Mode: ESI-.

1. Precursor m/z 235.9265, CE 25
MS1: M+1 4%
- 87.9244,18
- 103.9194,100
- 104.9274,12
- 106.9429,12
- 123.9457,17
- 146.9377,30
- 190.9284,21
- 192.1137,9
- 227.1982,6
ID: Reads as inorganic or metal-containing ion. It comes off at 988 s.

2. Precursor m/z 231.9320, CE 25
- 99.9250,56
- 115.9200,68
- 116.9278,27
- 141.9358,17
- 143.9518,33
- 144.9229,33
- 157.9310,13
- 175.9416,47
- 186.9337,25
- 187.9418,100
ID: Reads as inorganic or metal-containing ion. It comes off at 987 s.

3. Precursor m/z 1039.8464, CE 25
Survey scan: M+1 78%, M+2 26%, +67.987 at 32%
- 78.9582,11
- 168.0432,25 C4H11NO4P-
- 281.2499,13 C18H33O2-
- 301.0810,12 C8H18N2O8P-
- 309.2814,38 C20H37O2-
- 669.5374,40 C38H74N2O5P-
- 695.5473,12
- 697.5649,15
- 979.8266,100 C58H112N2O7P- (loss of C2H4O2)
ID: C60H116N2O9P-; most likely C59H115N2O7P as [M+HCOO]-. No structure assigned. It comes off at 973 s.
Candidates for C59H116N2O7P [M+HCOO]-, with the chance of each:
  CCCCCCCCC=CCCCCCCCCCC(=O)OC(C=CCCCCCCCCCCC)C(COP(=O)(O)OCC[N+](C)(C)C)NC(=O)CCCCCCCCCCCCCCCCC 0.09
  CCCCCCCCC=CCCCCCCCCCC(=O)OC(C=CCCCCCCCCCCCCC)C(COP(=O)(O)OCC[N+](C)(C)C)NC(=O)CCCCCCCCCCCCCCC 0.05
  none of these 0.86

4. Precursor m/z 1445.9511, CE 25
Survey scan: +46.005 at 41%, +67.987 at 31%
- 152.9952,65
- 218.1434,17
- 253.2181,100 C16H29O2-
- 279.2343,80 C18H31O2-
- 281.2498,80 C18H33O2-
- 389.2146,23
- 415.2259,20
- 853.4434,17
- 1272.4028,18
- 1445.9448,66 C79H140NaO17P2- (precursor)
ID: Best ion formula, uncertain: C79H140NaO17P2-. This ion alone may not settle the call. It comes off at 979 s.

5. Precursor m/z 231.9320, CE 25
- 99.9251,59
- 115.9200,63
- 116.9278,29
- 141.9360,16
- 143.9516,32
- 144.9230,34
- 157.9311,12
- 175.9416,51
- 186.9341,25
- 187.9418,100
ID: Reads as inorganic or metal-containing ion. It comes off at 981 s.

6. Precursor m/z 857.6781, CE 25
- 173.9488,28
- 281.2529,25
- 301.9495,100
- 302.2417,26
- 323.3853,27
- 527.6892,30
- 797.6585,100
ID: Likely the lipid SM 41:2;O2 (C46H91N2O6P, [M+CH3COO]-). Much of the strong signal is not assigned to this ion. It comes off at 989 s.

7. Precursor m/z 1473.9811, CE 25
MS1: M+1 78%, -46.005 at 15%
- 78.9582,38
- 152.9954,75 C3H6O5P-
- 253.2180,68 C16H29O2-
- 279.2341,34 C18H31O2-
- 281.2494,100 C18H33O2-
- 327.2339,13 C22H31O2-
- 389.2104,20 C19H34O6P-
- 417.2430,30 C21H38O6P-
- 671.4670,16
- 1473.9651,22
ID: Best ion formula, uncertain: C83H143O17P2-. It comes off at 973 s.

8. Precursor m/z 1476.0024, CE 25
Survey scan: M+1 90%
- 78.9582,48
- 152.9955,90 C3H6O5P-
- 253.2180,44 C16H29O2-
- 279.2336,100 C18H31O2-
- 281.2493,82 C18H33O2-
- 305.2498,42 C20H33O2-
- 389.2109,14 C19H34O6P-
- 415.2258,33 C21H36O6P-
- 417.2422,14 C21H38O6P-
- 1475.9934,17 C83H145O17P2- (precursor)
ID: Best ion formula, uncertain: C83H145O17P2-. A better scan would help confirm this. It comes off at 979 s.

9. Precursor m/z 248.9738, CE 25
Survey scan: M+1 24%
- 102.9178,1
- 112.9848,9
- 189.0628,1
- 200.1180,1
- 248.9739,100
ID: Reads as inorganic or metal-containing ion. It comes off at 986 s.

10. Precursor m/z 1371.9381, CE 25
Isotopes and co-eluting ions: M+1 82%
- 78.9582,24
- 152.9955,44 C3H6O5P-
- 253.2181,100 C16H29O2-
- 279.2342,8 C18H31O2-
- 281.2494,26 C18H33O2-
- 389.2113,31 C19H34O6P-
- 407.2225,14 C19H36O7P-
- 643.4362,13
- 671.4706,16
- 1371.9360,11 C75H137O17P2- (precursor)
ID: Best ion formula, uncertain: C75H137O17P2-. It comes off at 974 s.

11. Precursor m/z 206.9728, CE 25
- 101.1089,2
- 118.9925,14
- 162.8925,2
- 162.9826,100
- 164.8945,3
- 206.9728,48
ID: Reads as inorganic or metal-containing ion. It comes off at 985 s.

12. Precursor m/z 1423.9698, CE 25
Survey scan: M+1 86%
- 78.9581,51
- 152.9955,90 C3H6O5P-
- 253.2180,100 C16H29O2-
- 279.2339,87 C18H31O2-
- 281.2497,73 C18H33O2-
- 389.2113,32 C19H34O6P-
- 415.2266,28 C21H36O6P-
- 671.4673,16
- 695.4666,17
- 1423.9658,19 C79H141O17P2- (precursor)
ID: Best ion formula, uncertain: C79H141O17P2-. It comes off at 976 s.

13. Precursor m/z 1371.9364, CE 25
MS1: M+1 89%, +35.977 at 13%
- 78.9583,29
- 152.9953,36 C3H6O5P-
- 253.2182,100 C16H29O2-
- 281.2500,28 C18H33O2-
- 389.2102,33 C19H34O6P-
- 407.2224,12 C19H36O7P-
- 643.4330,14
- 671.4634,10
- 1215.1003,9
- 1371.9404,14 C75H137O17P2- (precursor)
ID: Best ion formula, uncertain: C75H137O17P2-. It comes off at 984 s.

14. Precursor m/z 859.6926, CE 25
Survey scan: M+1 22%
- 165.0197,14 C8H5O4-
- 168.0432,14 C4H11NO4P-
- 247.9729,12
- 799.6730,100 C46H92N2O6P- (loss of C2H4O2)
ID: C48H96N2O8P-; most likely C46H93N2O6P as [M+CH3COO]-. No structure assigned. A better scan would help confirm this. It comes off at 986 s.

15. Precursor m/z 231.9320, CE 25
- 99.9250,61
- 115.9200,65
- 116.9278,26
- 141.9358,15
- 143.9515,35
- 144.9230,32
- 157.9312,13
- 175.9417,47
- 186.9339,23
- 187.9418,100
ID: Reads as inorganic or metal-containing ion. It comes off at 974 s.

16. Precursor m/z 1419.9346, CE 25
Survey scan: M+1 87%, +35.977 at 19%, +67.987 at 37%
- 80.0748,16
- 143.1609,15
- 152.9951,56
- 252.7154,18
- 253.2180,100 C16H29O2-
- 267.9066,17
- 279.2340,50 C18H31O2-
- 281.2486,26 C18H33O2-
- 389.2073,24
- 1419.9169,53
ID: Best ion formula, uncertain: C77H138NaO17P2-. This ion alone may not settle the call. It comes off at 979 s.

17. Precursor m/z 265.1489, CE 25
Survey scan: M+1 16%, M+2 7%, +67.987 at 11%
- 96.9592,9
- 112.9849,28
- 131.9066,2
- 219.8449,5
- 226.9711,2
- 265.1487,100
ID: Best ion formula, uncertain: C12H25O4S-. It comes off at 978 s.

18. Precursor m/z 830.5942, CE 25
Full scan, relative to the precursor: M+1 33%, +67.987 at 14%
- 281.2496,100 C18H33O2-
- 375.1588,8 C17H28O7P-
- 495.5937,9
- 663.5037,9
- 770.5844,22 C44H83O8P-•
- 772.6815,8
- 787.1201,9
ID: Likely the lipid PC 36:2 (C44H84NO8P, [M+HCOO]-). It comes off at 981 s.

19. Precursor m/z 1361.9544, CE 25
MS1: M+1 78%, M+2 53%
- 152.9955,100 C3H6O5P-
- 188.1261,46
- 253.2179,61 C16H29O2-
- 281.2503,83 C18H33O2-
- 521.2368,57
- 736.6687,66
- 1322.6713,68
ID: A weak lead: CL 65:2, C74H140O17P2, [M-H]-. It comes off at 989 s.

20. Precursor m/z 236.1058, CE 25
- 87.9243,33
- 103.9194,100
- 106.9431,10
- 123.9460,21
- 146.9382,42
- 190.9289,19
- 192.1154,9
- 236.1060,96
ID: Reads as inorganic or metal-containing ion. The spectrum may be mixed. It comes off at 988 s.

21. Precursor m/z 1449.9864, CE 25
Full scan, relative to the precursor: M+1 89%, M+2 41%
- 78.9582,58
- 152.9954,93 C3H6O5P-
- 253.2181,72 C16H29O2-
- 279.2339,100 C18H31O2-
- 281.2496,97 C18H33O2-
- 305.2489,23 C20H33O2-
- 389.2110,25 C19H34O6P-
- 415.2276,30 C21H36O6P-
- 417.2427,21 C21H38O6P-
- 1449.9976,19 C81H143O17P2- (precursor)
ID: Best ion formula, uncertain: C81H143O17P2-. It comes off at 978 s.

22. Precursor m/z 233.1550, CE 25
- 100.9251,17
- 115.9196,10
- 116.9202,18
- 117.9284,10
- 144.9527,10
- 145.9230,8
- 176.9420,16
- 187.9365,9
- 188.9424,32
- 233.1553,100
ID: Reads as inorganic or metal-containing ion. The spectrum may be mixed. It comes off at 987 s.

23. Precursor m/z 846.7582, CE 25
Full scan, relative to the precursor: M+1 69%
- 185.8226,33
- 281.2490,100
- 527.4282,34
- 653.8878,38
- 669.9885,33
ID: Best ion formula, uncertain: C53H100NO6-. A better scan would help confirm this. It comes off at 985 s.

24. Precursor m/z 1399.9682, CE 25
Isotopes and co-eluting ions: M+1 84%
- 78.9582,27
- 96.9689,4
- 152.9955,46 C3H6O5P-
- 253.2181,100 C16H29O2-
- 281.2496,60 C18H33O2-
- 389.2114,39 C19H34O6P-
- 407.2220,15 C19H36O7P-
- 417.2429,13 C21H38O6P-
- 671.4689,37
- 1399.9692,14 C77H141O17P2- (precursor)
ID: Best ion formula, uncertain: C77H141O17P2-. A better scan would help confirm this. It comes off at 979 s.

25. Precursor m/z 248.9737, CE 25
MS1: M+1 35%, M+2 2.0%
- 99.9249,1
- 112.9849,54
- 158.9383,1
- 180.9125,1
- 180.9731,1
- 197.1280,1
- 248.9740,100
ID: Reads as inorganic or metal-containing ion. A better scan would help confirm this. It comes off at 972 s.

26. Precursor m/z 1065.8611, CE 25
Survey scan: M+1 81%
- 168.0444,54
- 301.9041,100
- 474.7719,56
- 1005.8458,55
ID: Ion formula C62H118N2O9P-; adduct and structure open. A better scan would help confirm this. Much of the strong signal is not assigned to this ion. It comes off at 984 s.

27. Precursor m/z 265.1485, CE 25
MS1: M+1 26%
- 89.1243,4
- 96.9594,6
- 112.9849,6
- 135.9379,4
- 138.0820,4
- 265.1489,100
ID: Best ion formula, uncertain: C12H25O4S-. A better scan would help confirm this. It comes off at 985 s.

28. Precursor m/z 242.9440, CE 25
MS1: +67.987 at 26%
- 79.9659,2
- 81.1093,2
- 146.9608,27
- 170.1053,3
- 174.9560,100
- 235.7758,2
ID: Reads as inorganic or metal-containing ion. It comes off at 985 s.

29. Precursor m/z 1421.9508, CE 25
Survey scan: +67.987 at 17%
- 78.9581,11
- 152.9956,29
- 253.2181,100 C16H29O2-
- 255.2345,5 C16H31O2-
- 279.2341,10 C18H31O2-
- 281.2496,73 C18H33O2-
- 389.2110,25
- 417.2410,9 C19H39NaO6P-
- 829.4421,37
- 1421.9524,52 C77H140NaO17P2- (precursor)
ID: Best ion formula, uncertain: C77H140NaO17P2-. This ion alone may not settle the call. It comes off at 987 s.

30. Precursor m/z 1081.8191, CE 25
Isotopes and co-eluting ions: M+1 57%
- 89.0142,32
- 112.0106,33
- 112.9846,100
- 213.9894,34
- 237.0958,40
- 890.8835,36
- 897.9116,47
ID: Best ion formula, uncertain: C59H115N2NaO11P-. This ion alone may not settle the call. It comes off at 983 s.

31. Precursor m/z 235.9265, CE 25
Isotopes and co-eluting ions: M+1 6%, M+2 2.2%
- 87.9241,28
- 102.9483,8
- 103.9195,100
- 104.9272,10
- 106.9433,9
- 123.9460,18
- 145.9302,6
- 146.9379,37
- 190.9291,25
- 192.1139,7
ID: Reads as inorganic or metal-containing ion. It comes off at 981 s.

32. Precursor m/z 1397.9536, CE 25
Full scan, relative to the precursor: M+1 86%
- 78.9581,33
- 152.9955,55 C3H6O5P-
- 253.2181,100 C16H29O2-
- 279.2339,54 C18H31O2-
- 281.2496,40 C18H33O2-
- 389.2112,31 C19H34O6P-
- 415.2267,17 C21H36O6P-
- 669.4546,14
- 671.4679,14
- 1397.9521,15 C77H139O17P2- (precursor)
ID: A weak lead: CL 68:5, C77H140O17P2, [M-H]-. A better scan would help confirm this. It comes off at 973 s.

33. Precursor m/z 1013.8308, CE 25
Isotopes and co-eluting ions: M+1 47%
- 168.0432,19 C4H11NO4P-
- 283.2658,59 C18H35O2-
- 301.9540,20
- 368.0256,11
- 617.6770,13
- 669.5330,80
- 840.4968,11
- 886.6141,11
- 894.4020,11
- 953.8111,100 C56H110N2O7P- (loss of C2H4O2)
ID: C58H114N2O9P-; most likely C57H113N2O7P as [M+HCOO]-. No structure assigned. Likely class: Sphingolipids. It comes off at 985 s.
Candidates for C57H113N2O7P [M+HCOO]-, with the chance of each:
  CCCCCCCCCCCCCC=CC(OC(=O)CCCCCCCCCCCCCCCCC)C(COP(=O)([O-])OCC[N+](C)(C)C)NC(=O)CCCCCCCCCCCCCCC 0.23
  CCCCCCCCCCCC=CC(OC(=O)CCCCCCCCCCCCCCCCC)C(COP(=O)([O-])OCC[N+](C)(C)C)NC(=O)CCCCCCCCCCCCCCCCC 0.11
  CCCCCCCCCCCCC=CC(OC(=O)CCCCCCCCCCCCCCCCC)C(COP(=O)([O-])OCC[N+](C)(C)C)NC(=O)CCCCCCCCCCCCCCCC 0.03
  none of these 0.63

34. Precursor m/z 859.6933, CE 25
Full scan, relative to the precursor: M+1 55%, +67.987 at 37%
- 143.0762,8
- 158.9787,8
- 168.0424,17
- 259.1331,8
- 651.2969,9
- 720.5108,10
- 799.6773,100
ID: Best ion formula, uncertain: C48H96N2O8P-. It comes off at 979 s.

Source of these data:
Sample origin: Homo sapiens
MS platform: ABI Sciex 6600 TripleTOF
Sample: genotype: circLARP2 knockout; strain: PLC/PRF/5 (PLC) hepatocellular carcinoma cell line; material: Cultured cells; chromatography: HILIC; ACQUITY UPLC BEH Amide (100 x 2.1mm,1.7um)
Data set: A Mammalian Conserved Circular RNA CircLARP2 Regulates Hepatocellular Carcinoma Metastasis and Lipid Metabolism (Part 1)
